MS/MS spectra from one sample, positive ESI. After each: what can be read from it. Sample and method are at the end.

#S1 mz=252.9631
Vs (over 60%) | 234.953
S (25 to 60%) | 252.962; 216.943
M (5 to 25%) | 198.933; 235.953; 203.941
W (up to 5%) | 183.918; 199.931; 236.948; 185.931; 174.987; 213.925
Reads as inorganic or metal-containing ion. It comes off at 0.0 min.

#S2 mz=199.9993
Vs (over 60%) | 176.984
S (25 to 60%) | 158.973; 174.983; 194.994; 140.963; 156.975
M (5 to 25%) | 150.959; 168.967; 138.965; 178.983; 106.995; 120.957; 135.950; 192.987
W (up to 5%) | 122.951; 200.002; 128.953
Reads as inorganic or metal-containing ion. It comes off at 0.0 min.

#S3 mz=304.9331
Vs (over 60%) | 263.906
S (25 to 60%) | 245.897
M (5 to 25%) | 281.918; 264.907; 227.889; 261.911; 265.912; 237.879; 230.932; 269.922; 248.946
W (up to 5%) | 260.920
Reads as inorganic or metal-containing ion. It comes off at 0.1 min.

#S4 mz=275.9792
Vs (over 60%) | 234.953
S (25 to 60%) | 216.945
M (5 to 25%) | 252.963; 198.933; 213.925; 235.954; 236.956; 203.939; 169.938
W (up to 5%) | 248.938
Reads as inorganic or metal-containing ion. It comes off at 0.2 min.

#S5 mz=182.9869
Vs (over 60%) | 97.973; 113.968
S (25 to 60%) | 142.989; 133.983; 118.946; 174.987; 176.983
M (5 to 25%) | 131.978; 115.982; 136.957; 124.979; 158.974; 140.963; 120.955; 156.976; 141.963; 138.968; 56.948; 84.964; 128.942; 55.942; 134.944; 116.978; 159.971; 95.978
Reads as inorganic or metal-containing ion. This scan alone may not settle the call. It comes off at 0.2 min.

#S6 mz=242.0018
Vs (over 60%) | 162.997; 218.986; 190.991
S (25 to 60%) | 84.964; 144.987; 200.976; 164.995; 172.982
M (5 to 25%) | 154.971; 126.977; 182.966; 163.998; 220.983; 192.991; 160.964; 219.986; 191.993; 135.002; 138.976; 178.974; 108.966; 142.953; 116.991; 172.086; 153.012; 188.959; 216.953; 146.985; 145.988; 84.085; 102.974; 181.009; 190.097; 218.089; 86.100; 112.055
Reads as inorganic or metal-containing ion. It comes off at 0.3 min.

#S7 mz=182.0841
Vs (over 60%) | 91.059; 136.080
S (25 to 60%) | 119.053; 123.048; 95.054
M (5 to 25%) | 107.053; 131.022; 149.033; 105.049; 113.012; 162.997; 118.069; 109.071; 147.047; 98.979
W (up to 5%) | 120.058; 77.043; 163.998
Ranked ion formulas (unconfirmed): C6H16NO3S+ (54% of fragment height). The first would be C6H15NO3S as [M+H]+. Under C6H16NO3S+: assigned ions: 136.080 C5H14NOS+, 123.048 C4H11O2S+, 119.053 C5H11OS+, 118.069 C5H12NS+, 107.053 C4H11OS+, 91.059 C4H11S+, 77.043 C3H9S+. Losses from the precursor: CH2O2 to 136.080, C2H5NO2 to 107.053. It comes off at 0.3 min.

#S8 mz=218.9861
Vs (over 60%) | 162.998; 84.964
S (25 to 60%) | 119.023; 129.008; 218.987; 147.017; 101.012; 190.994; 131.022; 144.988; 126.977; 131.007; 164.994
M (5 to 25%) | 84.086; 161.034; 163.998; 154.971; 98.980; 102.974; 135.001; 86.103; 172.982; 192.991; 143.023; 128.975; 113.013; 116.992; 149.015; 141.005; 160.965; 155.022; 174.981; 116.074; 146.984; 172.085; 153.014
Losses from the precursor: CH2O2 to 172.982, CH2O2 + H2O to 154.971. It comes off at 0.3 min.

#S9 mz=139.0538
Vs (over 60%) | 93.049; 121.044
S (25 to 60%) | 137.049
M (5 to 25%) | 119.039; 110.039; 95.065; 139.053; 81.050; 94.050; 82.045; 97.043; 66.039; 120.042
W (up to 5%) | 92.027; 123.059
Ranked ion formulas (unconfirmed): C3H11N2O2S+ (30% of fragment height). The first would be C3H10N2O2S as [M+H]+. Under C3H11N2O2S+: assigned ions: 121.044 C3H9N2OS+, 93.049 C2H9N2S+. Losses from the precursor: H2O to 121.044, CO2 to 95.065, CH2O2 to 93.049. It comes off at 0.4 min.

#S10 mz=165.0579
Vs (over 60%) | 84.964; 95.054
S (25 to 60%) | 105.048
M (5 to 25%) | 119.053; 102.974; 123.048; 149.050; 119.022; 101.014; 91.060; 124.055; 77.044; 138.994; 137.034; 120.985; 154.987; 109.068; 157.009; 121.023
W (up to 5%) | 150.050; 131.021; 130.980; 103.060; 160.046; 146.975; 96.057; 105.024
Reads as inorganic or metal-containing ion. This scan alone may not settle the call. It comes off at 0.4 min.

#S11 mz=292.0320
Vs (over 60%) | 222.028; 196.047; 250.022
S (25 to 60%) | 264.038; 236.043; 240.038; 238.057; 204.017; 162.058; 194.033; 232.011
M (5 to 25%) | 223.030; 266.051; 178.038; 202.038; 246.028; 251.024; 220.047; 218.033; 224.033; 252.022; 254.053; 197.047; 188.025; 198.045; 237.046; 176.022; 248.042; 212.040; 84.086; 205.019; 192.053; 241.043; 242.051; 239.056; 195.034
Likely calcium adduct ion: CaC12H14NO3S+. It comes off at 0.5 min.

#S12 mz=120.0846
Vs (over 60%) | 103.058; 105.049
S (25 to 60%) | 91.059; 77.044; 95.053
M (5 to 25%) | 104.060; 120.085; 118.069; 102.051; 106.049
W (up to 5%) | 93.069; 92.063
Tentative composition C5H14NS+. The call may need more than this one scan. Some main peaks are unassigned, so the spectrum may be mixed. It comes off at 0.6 min.

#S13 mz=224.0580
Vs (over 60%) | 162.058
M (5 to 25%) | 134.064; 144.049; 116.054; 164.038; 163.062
Tentative composition C7H14NO5S+. This ion alone may not settle the call. It comes off at 0.7 min.
Peaks: 164.038 C5H10NO3S+ | 162.058 C6H12NO2S+ | 144.049 C6H10NOS+ | 134.064 C5H12NOS+ | 116.054 C5H10NS+

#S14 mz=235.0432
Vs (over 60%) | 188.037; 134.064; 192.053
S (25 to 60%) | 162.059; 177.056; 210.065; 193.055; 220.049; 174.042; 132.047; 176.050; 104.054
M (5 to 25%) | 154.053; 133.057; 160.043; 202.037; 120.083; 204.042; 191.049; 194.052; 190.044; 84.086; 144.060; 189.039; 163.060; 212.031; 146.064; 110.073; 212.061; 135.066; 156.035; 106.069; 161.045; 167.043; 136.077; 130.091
Unknown. It comes off at 0.7 min.

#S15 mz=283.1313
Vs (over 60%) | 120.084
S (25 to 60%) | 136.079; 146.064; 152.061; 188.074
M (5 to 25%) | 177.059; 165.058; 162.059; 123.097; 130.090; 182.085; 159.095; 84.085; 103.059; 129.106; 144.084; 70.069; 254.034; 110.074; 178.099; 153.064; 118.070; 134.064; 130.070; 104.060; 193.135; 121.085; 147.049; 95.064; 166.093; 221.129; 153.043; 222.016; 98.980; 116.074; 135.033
The ion is C13H19N2O5+. This scan alone may not settle the call. Some main peaks are unassigned, so the spectrum may be mixed. It comes off at 0.8 min.

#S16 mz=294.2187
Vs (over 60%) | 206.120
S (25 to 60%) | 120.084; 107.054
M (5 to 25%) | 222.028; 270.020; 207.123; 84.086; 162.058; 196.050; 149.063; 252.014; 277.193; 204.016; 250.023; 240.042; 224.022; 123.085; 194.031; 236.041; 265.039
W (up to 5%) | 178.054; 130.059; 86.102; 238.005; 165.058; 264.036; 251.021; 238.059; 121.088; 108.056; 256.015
Tentative composition C16H28N3O2+. This scan alone may not settle the call. It comes off at 0.8 min.
Peaks: 277.193 C16H25N2O2+ | 206.120 C12H16NO2+
Structure candidates for C16H27N3O2 [M+H]+, most likely first: NCCCCNCCCNC(=O)CCc1ccc(O)cc1 (in silico) (0.12) | NCCCNCCCCNC(=O)CCc1ccc(O)cc1 (in silico) (0.03) | not listed (0.85)

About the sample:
Sample origin: Mus musculus
MS platform: impact
Study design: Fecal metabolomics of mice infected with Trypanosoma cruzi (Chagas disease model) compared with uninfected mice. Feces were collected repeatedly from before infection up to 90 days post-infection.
Sample: treatment: uninfected control; latitude and longitude as deposited: 32.84 N, 117.26 W; infection phase: post; method: LC-MS C18 positive ESI, maXis Impact; health: healthy; material: feces; time: day 10 post-infection; extract: 50% methanol
